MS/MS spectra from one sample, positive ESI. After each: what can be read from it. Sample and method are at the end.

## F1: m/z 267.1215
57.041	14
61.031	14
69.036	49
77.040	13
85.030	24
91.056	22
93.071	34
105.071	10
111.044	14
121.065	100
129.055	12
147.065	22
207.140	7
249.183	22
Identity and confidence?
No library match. No confident formula. Small ions: 93.071 C7H9+. tR 33 s.

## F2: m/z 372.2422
148.050	3
176.082	5
251.158	1
295.225	1
312.165	1
319.221	1
328.191	1
340.182	1
355.109	1
355.204	1
356.212	14	C24H26N3+ (loss of CH4)
357.220	1
372.244	100	precursor
Annotation?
Likely Gentian violet cation, CN(C)c1ccc(C(=C2C=CC(=[N+](C)C)C=C2)c2ccc(N(C)C)cc2)cc1 (C25H30N3, [M]+). (p = 0.72). tR 33 s.
Ranked candidates: Gentian violet cation, CN(C)c1ccc(C(=C2C=CC(=[N+](C)C)C=C2)c2ccc(N(C)C)cc2)cc1 as [M]+ (0.72); methylrosaniline, CN(C)c1ccc(C(O)(c2ccc(N(C)C)cc2)c2ccc(N(C)C)cc2)cc1 as [M+H-H2O]+ (0.06); something else (0.22)

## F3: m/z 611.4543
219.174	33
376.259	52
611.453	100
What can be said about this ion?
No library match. Formula candidates: C35H63O8+ 0.12. tR 34 s.

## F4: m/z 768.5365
376.260	100
393.287	60
751.512	8	C42H67N6O6+ (loss of NH3)
768.540	12	precursor
Which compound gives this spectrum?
Ion formula probably C42H70N7O6+. Another ion of the same compound would help confirm this. (p = 0.65). tR 35 s.

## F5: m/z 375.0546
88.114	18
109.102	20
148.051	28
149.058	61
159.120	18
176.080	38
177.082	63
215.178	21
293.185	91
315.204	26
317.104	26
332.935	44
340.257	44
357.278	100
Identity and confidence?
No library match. No confident formula. Small ions: 109.102 C8H13+. tR 36 s.

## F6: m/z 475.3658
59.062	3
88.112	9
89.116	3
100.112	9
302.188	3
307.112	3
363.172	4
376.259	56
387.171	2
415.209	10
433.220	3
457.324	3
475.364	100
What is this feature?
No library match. No confident formula. Small ions: 100.112 C6H14N+, 88.112 C5H14N+. tR 37 s.

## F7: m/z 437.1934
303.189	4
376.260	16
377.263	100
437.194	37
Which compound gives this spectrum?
Ion formula probably C24H30NaO6+. Some main peaks are unassigned, so the spectrum may be mixed. tR 39 s.

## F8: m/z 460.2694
74.098	6
119.086	35	C9H11+
135.080	10	C9H11O+
281.139	6	C15H21O5+
377.262	2
387.195	1
415.212	43	C24H31O6+ (loss of C2H7N)
460.270	100	precursor
Annotation?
Ion formula probably C26H38NO6+. (p = 0.59). tR 40 s.

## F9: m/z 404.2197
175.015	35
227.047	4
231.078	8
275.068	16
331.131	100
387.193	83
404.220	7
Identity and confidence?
Reads as metal adduct ion. (p = 0.57). tR 43 s.

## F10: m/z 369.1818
83.049	12	C5H7O+
147.115	3
175.014	11
257.057	12	C13H9N2O4+
313.120	100	C17H17N2O4+ (loss of C4H8)
351.291	4
369.182	59	precursor
Which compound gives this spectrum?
Ion formula probably C21H25N2O4+. (p = 0.73). tR 48 s.

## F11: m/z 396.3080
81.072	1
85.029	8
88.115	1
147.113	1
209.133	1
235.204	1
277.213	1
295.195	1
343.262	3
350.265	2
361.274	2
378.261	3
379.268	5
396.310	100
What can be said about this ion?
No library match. Formula candidates: C23H42NO4+ 0.17. Mass differences fit C2H6O to 350.265. Small ions: 85.029 C4H5O2+. tR 51 s.

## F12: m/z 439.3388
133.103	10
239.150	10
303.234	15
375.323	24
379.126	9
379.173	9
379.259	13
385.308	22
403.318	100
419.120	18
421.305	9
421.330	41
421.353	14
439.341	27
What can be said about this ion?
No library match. Formula candidates: C26H47O5+ 0.69. The first would be C26H46O5 as [M+H]+. If C26H47O5+: peaks explained: 421.330 C26H45O4+, 403.318 C26H43O3+, 385.308 C26H41O2+, 375.323 C25H43O2+. Mass differences fit 2 H2O to 403.318, 3 H2O to 385.308, CH2O2 + H2O to 375.323. tR 54 s.

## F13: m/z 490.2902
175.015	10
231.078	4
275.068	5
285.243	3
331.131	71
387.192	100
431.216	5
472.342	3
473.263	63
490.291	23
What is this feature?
The ion is C22H46NNaO7P+. A better scan would help confirm this. tR 54 s.

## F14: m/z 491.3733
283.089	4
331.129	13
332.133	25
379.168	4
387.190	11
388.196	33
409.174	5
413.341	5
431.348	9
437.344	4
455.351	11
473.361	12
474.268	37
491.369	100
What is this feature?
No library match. No confident formula. Mass differences fit H2O to 473.361, 2 H2O to 455.351. tR 54 s.

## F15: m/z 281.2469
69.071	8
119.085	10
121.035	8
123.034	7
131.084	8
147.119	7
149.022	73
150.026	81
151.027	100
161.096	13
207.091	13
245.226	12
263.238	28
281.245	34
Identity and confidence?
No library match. No confident formula. Mass differences fit 2 H2O to 245.226. tR 56 s.

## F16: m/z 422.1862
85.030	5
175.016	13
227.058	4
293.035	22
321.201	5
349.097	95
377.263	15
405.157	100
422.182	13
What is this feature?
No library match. Formula candidates: C22H29N3NaO2S+ 0.10. Mass differences fit NH3 to 405.157. tR 57 s.

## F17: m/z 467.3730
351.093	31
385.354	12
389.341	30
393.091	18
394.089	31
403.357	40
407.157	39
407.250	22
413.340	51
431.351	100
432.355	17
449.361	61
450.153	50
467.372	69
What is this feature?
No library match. No confident formula. Mass differences fit H2O to 449.361, 2 H2O to 431.351, 3 H2O to 413.340, CH2O2 + H2O to 403.357. tR 57 s.

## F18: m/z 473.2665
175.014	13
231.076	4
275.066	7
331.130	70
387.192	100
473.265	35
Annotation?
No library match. Formula candidates: C26H37N2O6+ 0.10. tR 58 s.

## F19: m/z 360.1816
105.034	16	C7H5O+
163.075	100	C10H11O2+
343.154	14	C20H23O5+ (loss of NH3)
Best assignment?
[M+NH4]+ of C20H22O5; a weak lead is Di(propylene glycol) dibenzoate, CC(COCC(C)OC(=O)c1ccccc1)OC(=O)c1ccccc1 or something close to it. (p = 0.64). tR 59 s.
Ranked candidates for C20H22O5 [M+NH4]+: Di(propylene glycol) dibenzoate, CC(COCC(C)OC(=O)c1ccccc1)OC(=O)c1ccccc1 (0.29); 2-(2-benzoyloxypropoxy)propyl benzoate, CC(COC(=O)c1ccccc1)OCC(C)OC(=O)c1ccccc1 (0.10); 2-(1-benzoyloxypropan-2-yloxy)propyl benzoate, CC(COC(=O)c1ccccc1)OC(C)COC(=O)c1ccccc1 (0.08); 3-(3-benzoyloxypropoxy)propyl benzoate, O=C(OCCCOCCCOC(=O)c1ccccc1)c1ccccc1 (0.07); something else (0.46)

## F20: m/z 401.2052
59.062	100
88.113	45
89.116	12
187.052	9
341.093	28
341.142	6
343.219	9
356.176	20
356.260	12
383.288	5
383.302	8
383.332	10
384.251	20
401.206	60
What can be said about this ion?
Ion formula probably C22H29N2O5+. Another ion of the same compound would help confirm this. tR 60 s.

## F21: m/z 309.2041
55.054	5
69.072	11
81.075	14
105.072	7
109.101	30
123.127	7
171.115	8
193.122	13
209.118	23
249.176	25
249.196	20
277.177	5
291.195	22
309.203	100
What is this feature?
Ion formula probably C18H29O4+. The call may need more than this one scan. tR 61 s.

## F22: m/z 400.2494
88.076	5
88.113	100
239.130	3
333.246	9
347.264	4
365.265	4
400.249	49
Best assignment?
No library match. Formula candidates: C24H34NO4+ 0.72; C21H38NO4S+ 0.11. The first would be C24H33NO4 as [M+H]+. If C24H34NO4+: fragments: 88.113 C5H14N+, 88.076 C4H10NO+. tR 62 s.

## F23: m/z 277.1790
131.085	11	C10H11+
155.094	9
159.078	17
159.116	20	C12H15+
161.093	10
173.131	10	C13H17+
177.089	15
179.105	13	C11H15O2+ (loss of C6H10O)
183.116	20	C14H15+ (loss of C3H10O3)
193.065	18
217.159	30	C15H21O+ (loss of C2H4O2)
221.117	12	C13H17O3+ (loss of C4H8)
235.167	37	C15H23O2+ (loss of C2H2O)
277.180	100	precursor
Identity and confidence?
Likely formula C17H24O3 ([M+H]+, ion C17H25O3+). (p = 0.74). tR 64 s.

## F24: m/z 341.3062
81.071	7	C6H9+
83.087	5
109.101	6	C8H13+
141.126	7	C9H17O+
152.060	6
161.133	5	C12H17+
193.158	5
235.244	8
245.227	17	C18H29+ (loss of C3H12O3)
253.251	5	C17H33O+ (loss of C4H8O2)
263.236	18	C18H31O+ (loss of C3H10O2)
281.246	100	C18H33O2+ (loss of C3H8O)
299.256	63	C18H35O3+ (loss of C3H6)
341.304	56	precursor
Annotation?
Likely formula C21H40O3 ([M+H]+, ion C21H41O3+). (p = 0.73). tR 64 s.

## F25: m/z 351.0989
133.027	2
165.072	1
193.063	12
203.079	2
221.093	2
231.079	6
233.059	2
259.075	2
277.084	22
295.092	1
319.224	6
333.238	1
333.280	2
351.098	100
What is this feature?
The ion is C19H20KO4+. Another ion of the same compound would help confirm this. tR 64 s.

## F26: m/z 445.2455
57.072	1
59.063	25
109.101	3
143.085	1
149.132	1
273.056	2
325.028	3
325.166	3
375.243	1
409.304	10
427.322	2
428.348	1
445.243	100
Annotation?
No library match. No confident formula. Small ions: 149.132 C11H17+, 143.085 C11H11+, 109.101 C8H13+. tR 65 s.

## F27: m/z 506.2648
86.097	1
104.106	7	C5H14NO+
184.072	3
447.191	17	C19H37KO7P+ (loss of C3H9N)
447.213	1
488.329	2
506.264	100	precursor
What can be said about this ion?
Likely the lipid LPC 14:0 (C22H46NO7P, [M+K]+). (p = 0.90). tR 65 s.

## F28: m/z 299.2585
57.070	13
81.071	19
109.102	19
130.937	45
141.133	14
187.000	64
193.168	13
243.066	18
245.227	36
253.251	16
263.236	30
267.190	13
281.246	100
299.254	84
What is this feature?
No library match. No confident formula. Mass differences fit 2 H2O to 263.236, 3 H2O to 245.227. Small ions: 109.102 C8H13+, 57.070 C4H9+. tR 67 s.

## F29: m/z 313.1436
91.054	76	C7H7+
121.029	3
149.022	100	C8H5O3+
205.084	22
313.142	15	precursor
What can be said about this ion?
[M+H]+ of C19H20O4; probably Benzyl butyl phthalate, CCCCOC(=O)c1ccccc1C(=O)OCc1ccccc1 or a near isomer. Likely class: Benzene and substituted derivatives. (p = 0.81). tR 67 s.
Ranked candidates for C19H20O4 [M+H]+: Benzyl butyl phthalate, CCCCOC(=O)c1ccccc1C(=O)OCc1ccccc1 (0.45); something else (0.55)

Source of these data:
Method: QTOF positive mode
Run type: pooled QC
Dataset: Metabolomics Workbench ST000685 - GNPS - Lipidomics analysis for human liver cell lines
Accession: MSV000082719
